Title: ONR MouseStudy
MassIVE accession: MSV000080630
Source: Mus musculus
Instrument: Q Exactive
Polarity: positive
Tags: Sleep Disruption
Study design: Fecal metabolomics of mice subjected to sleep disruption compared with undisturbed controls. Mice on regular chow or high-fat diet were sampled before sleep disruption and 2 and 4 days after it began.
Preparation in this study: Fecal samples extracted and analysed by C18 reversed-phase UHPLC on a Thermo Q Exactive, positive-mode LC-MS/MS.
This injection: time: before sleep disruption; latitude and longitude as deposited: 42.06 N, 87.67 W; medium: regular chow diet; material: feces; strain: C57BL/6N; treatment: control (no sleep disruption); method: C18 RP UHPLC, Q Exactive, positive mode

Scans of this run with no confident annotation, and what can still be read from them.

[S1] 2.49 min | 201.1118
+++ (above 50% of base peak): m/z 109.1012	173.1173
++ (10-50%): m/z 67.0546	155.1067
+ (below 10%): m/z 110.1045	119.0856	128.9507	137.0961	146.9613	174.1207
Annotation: Tentatively Camphoric acid, CC1(C(=O)O)CCC(C(=O)O)C1(C)C (C10H16O4, [M+H]+). Estimated probability 0.61.
Peak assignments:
  67.0546 C5H7+
  109.1012 C8H13+ loss of C2H4O4
  119.0856 C9H11+ loss of CH6O4
  137.0961 C9H13O+ loss of CH2O2 + H2O
  155.1067 C9H15O2+ loss of CH2O2
  173.1173 C9H17O3+ loss of CO
Candidates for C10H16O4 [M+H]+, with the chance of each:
  61% Camphoric acid, CC1(C(=O)O)CCC(C(=O)O)C1(C)C
  39% something else

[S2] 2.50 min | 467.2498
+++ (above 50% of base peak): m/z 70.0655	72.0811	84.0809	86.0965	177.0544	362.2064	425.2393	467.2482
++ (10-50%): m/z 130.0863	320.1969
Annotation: Tentative composition C22H35N4O7+. Estimated probability 0.55.
Peak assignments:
  70.0655 C4H8N+
  72.0811 C4H10N+
  84.0809 C5H10N+
  86.0965 C5H12N+
  130.0863 C6H12NO2+
  177.0544 C10H9O3+
  320.1969 C17H26N3O3+
  362.2064 C19H28N3O4+
  425.2393 C20H33N4O6+ loss of C2H2O
  467.2482 precursor

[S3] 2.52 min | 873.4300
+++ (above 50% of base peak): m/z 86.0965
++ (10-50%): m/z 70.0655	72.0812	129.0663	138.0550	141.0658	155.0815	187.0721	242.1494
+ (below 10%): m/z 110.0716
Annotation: Tentative composition C36H61N10O15+. Estimated probability 0.52.
Peak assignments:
  70.0655 C4H8N+
  72.0812 C4H10N+
  86.0965 C5H12N+
  110.0716 C5H8N3+
  129.0663 C5H9N2O2+
  138.0550 C7H8NO2+
  141.0658 C6H9N2O2+
  155.0815 C7H11N2O2+
  242.1494 C11H20N3O3+

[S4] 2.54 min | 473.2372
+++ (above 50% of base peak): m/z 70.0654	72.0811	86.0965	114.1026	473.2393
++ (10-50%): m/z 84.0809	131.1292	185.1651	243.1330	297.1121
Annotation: C24H33N4O6+; most likely C24H32N4O6 as [M+H]+. No structure assigned. A better scan would help confirm this. Estimated probability 0.87.
Peak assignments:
  70.0654 C4H8N+
  72.0811 C4H10N+
  84.0809 C5H10N+
  86.0965 C5H12N+
  114.1026 C5H12N3+
  131.1292 C5H15N4+
  185.1651 C10H21N2O+
  243.1330 C11H19N2O4+
  297.1121 C18H17O4+
  473.2393 precursor

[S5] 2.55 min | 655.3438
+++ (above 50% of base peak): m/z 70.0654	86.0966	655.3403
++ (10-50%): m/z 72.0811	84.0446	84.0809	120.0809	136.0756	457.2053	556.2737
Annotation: C31H48N6NaO8+; most likely C31H48N6O8 as [M+Na]+. No structure assigned. Class: Polypeptides. Another ion of the same compound would help confirm this. Estimated probability 0.88.
Peak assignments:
  70.0654 C4H8N+
  72.0811 C4H10N+
  84.0446 C4H6NO+
  84.0809 C5H10N+
  86.0966 C5H12N+
  120.0809 C8H10N+
  136.0756 C8H10NO+
  655.3403 precursor

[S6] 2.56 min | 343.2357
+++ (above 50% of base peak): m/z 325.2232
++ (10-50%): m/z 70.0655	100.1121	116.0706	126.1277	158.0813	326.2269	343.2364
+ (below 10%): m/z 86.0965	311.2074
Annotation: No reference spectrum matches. Tentative formulas, best first: C16H31N4O4+ (90% of fragment height). Fragments with one fitting formula: 126.1277 C8H16N+, 116.0706 C5H10NO2+, 100.1121 C6H14N+, 86.0965 C5H12N+, 70.0655 C4H8N+.

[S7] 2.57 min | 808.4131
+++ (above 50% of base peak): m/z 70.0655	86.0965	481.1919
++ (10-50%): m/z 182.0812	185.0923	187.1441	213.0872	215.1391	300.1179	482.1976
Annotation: C37H58N7O13+; most likely C37H57N7O13 as [M+H]+. No structure assigned. Estimated probability 0.75.
Peak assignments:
  70.0655 C4H8N+
  86.0965 C5H12N+
  182.0812 C9H12NO3+
  185.0923 C8H13N2O3+
  187.1441 C9H19N2O2+
  215.1391 C10H19N2O3+

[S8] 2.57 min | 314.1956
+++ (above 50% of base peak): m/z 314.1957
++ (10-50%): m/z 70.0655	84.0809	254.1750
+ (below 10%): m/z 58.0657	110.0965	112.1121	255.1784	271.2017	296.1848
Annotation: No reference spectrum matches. Tentative formulas, best first: C16H28NO5+ (76% of fragment height). The first would be C16H27NO5 as [M+H]+. If C16H28NO5+: main product ions: 296.1848 C16H26NO4+, 254.1750 C14H24NO3+, 112.1121 C7H14N+, 110.0965 C7H12N+, 84.0809 C5H10N+, 70.0655 C4H8N+, 58.0657 C3H8N+. Precursor loses H2O to 296.1848, C2H4O2 to 254.1750.

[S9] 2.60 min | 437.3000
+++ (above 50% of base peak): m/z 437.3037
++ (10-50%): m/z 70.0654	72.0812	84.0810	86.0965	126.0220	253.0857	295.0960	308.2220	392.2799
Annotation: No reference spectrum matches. No confident formula. Precursor loses CH3NO to 392.2799. Fragments with one fitting formula: 86.0965 C5H12N+, 84.0810 C5H10N+, 72.0812 C4H10N+, 70.0654 C4H8N+. Possible markers: 86.0965 (leucine or isoleucine immonium), 84.0810 (lysine or pipecolate immonium), 70.0654 (proline immonium).

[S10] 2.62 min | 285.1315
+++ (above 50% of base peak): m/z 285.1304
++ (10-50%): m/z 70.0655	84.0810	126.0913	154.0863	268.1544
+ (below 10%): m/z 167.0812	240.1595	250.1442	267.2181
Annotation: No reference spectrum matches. No confident formula. Fragments with one fitting formula: 84.0810 C5H10N+, 70.0655 C4H8N+. Possible markers: 84.0810 (lysine or pipecolate immonium), 70.0655 (proline immonium).

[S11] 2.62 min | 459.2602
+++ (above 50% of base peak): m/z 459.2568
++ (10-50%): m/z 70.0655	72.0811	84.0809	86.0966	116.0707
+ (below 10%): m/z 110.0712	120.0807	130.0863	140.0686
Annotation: Tentative composition C24H35N4O5+. Another ion of the same compound would help confirm this. Estimated probability 0.87.
Peak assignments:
  70.0655 C4H8N+
  72.0811 C4H10N+
  84.0809 C5H10N+
  86.0966 C5H12N+
  110.0712 C5H8N3+
  116.0707 C5H10NO2+
  120.0807 C8H10N+
  130.0863 C6H12NO2+
  459.2568 precursor

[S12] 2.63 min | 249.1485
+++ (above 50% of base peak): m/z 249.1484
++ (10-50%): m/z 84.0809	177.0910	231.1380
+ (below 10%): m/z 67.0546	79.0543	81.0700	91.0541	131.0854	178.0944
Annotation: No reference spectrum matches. No confident formula. Precursor loses H2O to 231.1380. Fragments with one fitting formula: 131.0854 C10H11+, 91.0541 C7H7+, 84.0809 C5H10N+, 81.0700 C6H9+, 79.0543 C6H7+, 67.0546 C5H7+. Possible markers: 91.0541 (benzyl or tropylium), 84.0809 (lysine or pipecolate immonium).

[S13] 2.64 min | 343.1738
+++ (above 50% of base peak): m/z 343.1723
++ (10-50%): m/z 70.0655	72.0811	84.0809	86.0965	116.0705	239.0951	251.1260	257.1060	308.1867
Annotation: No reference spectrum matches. No confident formula. Fragments with one fitting formula: 116.0705 C5H10NO2+, 86.0965 C5H12N+, 84.0809 C5H10N+, 72.0811 C4H10N+, 70.0655 C4H8N+. Possible markers: 86.0965 (leucine or isoleucine immonium), 84.0809 (lysine or pipecolate immonium), 70.0655 (proline immonium).

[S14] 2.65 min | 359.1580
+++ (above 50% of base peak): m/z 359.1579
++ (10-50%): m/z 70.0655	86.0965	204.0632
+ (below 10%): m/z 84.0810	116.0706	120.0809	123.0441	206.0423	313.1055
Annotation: C17H24N2NaO5+; most likely C17H24N2O5 as [M+Na]+. No structure assigned. A better scan would help confirm this. Estimated probability 0.72.
Peak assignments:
  70.0655 C4H8N+
  84.0810 C5H10N+
  86.0965 C5H12N+
  116.0706 C5H10NO2+
  120.0809 C8H10N+
  123.0441 C7H7O2+
  204.0632 C9H11NNaO3+
  206.0423 C8H9NNaO4+
  313.1055 C16H18NaO5+ loss of CH6N2
  359.1579 precursor

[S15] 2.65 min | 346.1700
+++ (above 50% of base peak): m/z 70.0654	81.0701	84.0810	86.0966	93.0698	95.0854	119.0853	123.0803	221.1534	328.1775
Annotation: Ion formula C16H28NO5S+; adduct and structure open. A better scan would help confirm this. Estimated probability 0.94.
Peak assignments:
  70.0654 C4H8N+
  81.0701 C6H9+
  84.0810 C5H10N+
  86.0966 C5H12N+
  93.0698 C7H9+
  95.0854 C7H11+
  119.0853 C9H11+
  123.0803 C8H11O+
  221.1534 C14H21O2+

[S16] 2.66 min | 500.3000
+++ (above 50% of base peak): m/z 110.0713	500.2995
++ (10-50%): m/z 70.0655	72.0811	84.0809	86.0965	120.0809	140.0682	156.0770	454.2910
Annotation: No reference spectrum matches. No confident formula. Fragments with one fitting formula: 120.0809 C8H10N+, 86.0965 C5H12N+, 84.0809 C5H10N+, 72.0811 C4H10N+, 70.0655 C4H8N+. Possible markers: 120.0809 (phenylalanine immonium), 86.0965 (leucine or isoleucine immonium), 84.0809 (lysine or pipecolate immonium).

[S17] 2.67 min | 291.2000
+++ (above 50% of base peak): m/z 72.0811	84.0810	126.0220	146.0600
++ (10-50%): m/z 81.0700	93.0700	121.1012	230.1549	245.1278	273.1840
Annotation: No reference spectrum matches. No confident formula. Fragments with one fitting formula: 84.0810 C5H10N+, 81.0700 C6H9+, 72.0811 C4H10N+. Possible markers: 84.0810 (lysine or pipecolate immonium).

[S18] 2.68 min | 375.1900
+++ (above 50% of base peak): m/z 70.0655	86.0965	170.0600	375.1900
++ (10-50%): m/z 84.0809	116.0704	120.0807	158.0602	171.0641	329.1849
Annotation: Tentative composition C20H27N2O5+. A better scan would help confirm this. Estimated probability 0.83.
Peak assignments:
  70.0655 C4H8N+
  84.0809 C5H10N+
  86.0965 C5H12N+
  116.0704 C5H10NO2+
  120.0807 C8H10N+
  158.0602 C10H8NO+
  170.0600 C11H8NO+
  329.1849 C19H25N2O3+ loss of CH2O2
  375.1900 precursor

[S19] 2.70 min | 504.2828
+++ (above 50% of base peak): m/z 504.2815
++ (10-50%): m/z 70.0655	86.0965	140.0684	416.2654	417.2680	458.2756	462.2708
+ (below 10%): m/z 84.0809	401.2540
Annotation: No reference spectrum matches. No confident formula. Precursor loses C2H2O to 462.2708, CH2O2 to 458.2756. Fragments with one fitting formula: 86.0965 C5H12N+, 84.0809 C5H10N+, 70.0655 C4H8N+. Possible markers: 86.0965 (leucine or isoleucine immonium), 84.0809 (lysine or pipecolate immonium), 70.0655 (proline immonium).

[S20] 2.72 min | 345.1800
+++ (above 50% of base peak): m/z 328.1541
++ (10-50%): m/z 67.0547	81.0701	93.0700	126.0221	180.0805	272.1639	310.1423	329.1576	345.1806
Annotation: Tentative composition C19H25N2O4+. This spectrum alone may not be enough to confirm it. Estimated probability 0.70.
Peak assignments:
  67.0547 C5H7+
  81.0701 C6H9+
  93.0700 C7H9+
  180.0805 C13H10N+
  272.1639 C17H22NO2+ loss of C2H3NO2
  310.1423 C19H20NO3+ loss of H2O + NH3
  328.1541 C19H22NO4+ loss of NH3
  345.1806 precursor

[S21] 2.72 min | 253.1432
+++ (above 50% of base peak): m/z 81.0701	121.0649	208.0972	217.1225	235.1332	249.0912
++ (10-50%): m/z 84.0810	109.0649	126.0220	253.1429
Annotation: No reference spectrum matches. No confident formula. Precursor loses H2O to 235.1332, 2 H2O to 217.1225. Fragments with one fitting formula: 84.0810 C5H10N+, 81.0701 C6H9+. Possible markers: 84.0810 (lysine or pipecolate immonium).

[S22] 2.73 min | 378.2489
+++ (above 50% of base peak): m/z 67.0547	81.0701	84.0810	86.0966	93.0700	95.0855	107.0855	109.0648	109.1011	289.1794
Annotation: Tentative composition C18H36NO7+. Estimated probability 0.50.
Peak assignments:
  67.0547 C5H7+
  81.0701 C6H9+
  93.0700 C7H9+
  95.0855 C7H11+
  107.0855 C8H11+
  109.0648 C7H9O+
  109.1011 C8H13+
  289.1794 C18H25O3+ loss of H11NO4

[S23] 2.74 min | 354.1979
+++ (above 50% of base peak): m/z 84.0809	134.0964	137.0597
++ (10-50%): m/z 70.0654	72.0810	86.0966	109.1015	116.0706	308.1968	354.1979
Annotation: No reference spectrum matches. No confident formula. Fragments with one fitting formula: 134.0964 C9H12N+, 116.0706 C5H10NO2+, 109.1015 C8H13+, 86.0966 C5H12N+, 84.0809 C5H10N+, 72.0810 C4H10N+, 70.0654 C4H8N+. Possible markers: 86.0966 (leucine or isoleucine immonium), 84.0809 (lysine or pipecolate immonium), 70.0654 (proline immonium).

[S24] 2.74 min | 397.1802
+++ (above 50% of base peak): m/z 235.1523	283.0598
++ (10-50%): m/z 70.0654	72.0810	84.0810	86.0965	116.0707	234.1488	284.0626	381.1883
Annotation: Tentative composition C19H29N2O5S+. A better scan would help confirm this. Estimated probability 0.75.
Peak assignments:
  70.0654 C4H8N+
  72.0810 C4H10N+
  84.0810 C5H10N+
  86.0965 C5H12N+
  116.0707 C5H10NO2+
  234.1488 C14H20NO2+

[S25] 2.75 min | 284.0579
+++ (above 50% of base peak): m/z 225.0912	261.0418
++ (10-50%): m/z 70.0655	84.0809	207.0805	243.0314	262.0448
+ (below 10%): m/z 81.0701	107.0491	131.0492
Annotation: Probably not a sample metabolite as such: iron adduct ion, FeC11H18NO4+. Estimated probability 0.51.

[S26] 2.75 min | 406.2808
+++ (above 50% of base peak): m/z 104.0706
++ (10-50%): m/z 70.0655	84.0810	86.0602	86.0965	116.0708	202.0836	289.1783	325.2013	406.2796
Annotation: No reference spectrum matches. Tentative formulas, best first: C20H40NO7+ (96% of fragment height). The first would be C20H39NO7 as [M+H]+. If C20H40NO7+: fragment formulas: 325.2013 C18H29O5+, 289.1783 C18H25O3+, 116.0708 C5H10NO2+, 104.0706 C4H10NO2+, 86.0965 C5H12N+, 86.0602 C4H8NO+, 84.0810 C5H10N+, 70.0655 C4H8N+.

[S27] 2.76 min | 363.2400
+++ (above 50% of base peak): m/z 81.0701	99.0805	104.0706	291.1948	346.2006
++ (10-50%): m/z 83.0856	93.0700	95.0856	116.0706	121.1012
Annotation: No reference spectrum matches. Tentative formulas, best first: C19H31N4O3+ (100% of fragment height). Fragments with one fitting formula: 116.0706 C5H10NO2+, 104.0706 C4H10NO2+, 95.0856 C7H11+, 93.0700 C7H9+, 83.0856 C6H11+, 81.0701 C6H9+.

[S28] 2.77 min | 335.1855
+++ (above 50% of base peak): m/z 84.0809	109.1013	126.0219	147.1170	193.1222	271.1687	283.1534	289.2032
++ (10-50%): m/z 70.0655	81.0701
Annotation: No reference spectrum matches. Tentative formulas, best first: C20H23N4O+ (91% of fragment height). Precursor loses CH2O2 + H2O to 271.1687. Fragments with one fitting formula: 147.1170 C11H15+, 109.1013 C8H13+, 84.0809 C5H10N+, 81.0701 C6H9+, 70.0655 C4H8N+. Possible markers: 84.0809 (lysine or pipecolate immonium), 70.0655 (proline immonium).

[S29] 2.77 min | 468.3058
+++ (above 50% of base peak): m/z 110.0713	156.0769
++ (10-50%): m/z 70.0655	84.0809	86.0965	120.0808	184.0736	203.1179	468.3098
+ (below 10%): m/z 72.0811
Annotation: C24H42N3O6+; most likely C24H41N3O6 as [M+H]+. No structure assigned. Class: Carboxylic acids and derivatives. A better scan would help confirm this. Estimated probability 0.82.
Peak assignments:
  70.0655 C4H8N+
  72.0811 C4H10N+
  84.0809 C5H10N+
  86.0965 C5H12N+
  110.0713 C5H8N3+
  120.0808 C8H10N+
  156.0769 C6H10N3O2+
  203.1179 C12H15N2O+
  468.3098 precursor

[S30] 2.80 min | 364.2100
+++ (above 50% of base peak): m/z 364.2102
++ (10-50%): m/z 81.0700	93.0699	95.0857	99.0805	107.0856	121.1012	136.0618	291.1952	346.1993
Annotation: C18H31NNaO5+; most likely C18H31NO5 as [M+Na]+. No structure assigned. A better scan would help confirm this. Estimated probability 0.92.
Peak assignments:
  81.0700 C6H9+
  93.0699 C7H9+
  95.0857 C7H11+
  99.0805 C6H11O+
  107.0856 C8H11+
  136.0618 C4H10NO4+
  346.1993 C18H29NNaO4+ loss of H2O
  364.2102 precursor

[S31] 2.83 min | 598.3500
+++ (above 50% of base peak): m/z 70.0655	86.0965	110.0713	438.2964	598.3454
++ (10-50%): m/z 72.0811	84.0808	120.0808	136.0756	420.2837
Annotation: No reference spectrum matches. No confident formula. Fragments with one fitting formula: 120.0808 C8H10N+, 86.0965 C5H12N+, 84.0808 C5H10N+, 72.0811 C4H10N+, 70.0655 C4H8N+. Possible markers: 120.0808 (phenylalanine immonium), 86.0965 (leucine or isoleucine immonium), 84.0808 (lysine or pipecolate immonium).

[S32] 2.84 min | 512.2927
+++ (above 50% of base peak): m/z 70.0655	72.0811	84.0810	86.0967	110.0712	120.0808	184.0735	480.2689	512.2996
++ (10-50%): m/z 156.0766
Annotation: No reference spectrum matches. No confident formula. Precursor loses CH4O to 480.2689. Fragments with one fitting formula: 120.0808 C8H10N+, 86.0967 C5H12N+, 84.0810 C5H10N+, 72.0811 C4H10N+, 70.0655 C4H8N+. Possible markers: 120.0808 (phenylalanine immonium), 84.0810 (lysine or pipecolate immonium), 70.0655 (proline immonium).

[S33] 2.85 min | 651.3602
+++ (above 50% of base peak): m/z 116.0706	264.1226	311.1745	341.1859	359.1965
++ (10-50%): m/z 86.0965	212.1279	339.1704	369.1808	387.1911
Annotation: Tentative composition C32H51N4O10+. Estimated probability 0.64.
Peak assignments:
  86.0965 C5H12N+
  116.0706 C5H10NO2+
  212.1279 C11H18NO3+
  264.1226 C14H18NO4+
  311.1745 C19H23N2O2+
  339.1704 C20H23N2O3+
  341.1859 C20H25N2O3+
  359.1965 C20H27N2O4+
  369.1808 C21H25N2O4+
  387.1911 C21H27N2O5+

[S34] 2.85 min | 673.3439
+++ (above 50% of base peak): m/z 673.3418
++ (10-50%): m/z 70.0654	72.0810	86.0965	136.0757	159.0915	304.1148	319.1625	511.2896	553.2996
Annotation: Tentative composition C32H50N4NaO10+. Estimated probability 0.71.
Peak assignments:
  70.0654 C4H8N+
  72.0810 C4H10N+
  86.0965 C5H12N+
  136.0757 C8H10NO+
  159.0915 C10H11N2+
  511.2896 C26H40N4NaO5+
  673.3418 precursor
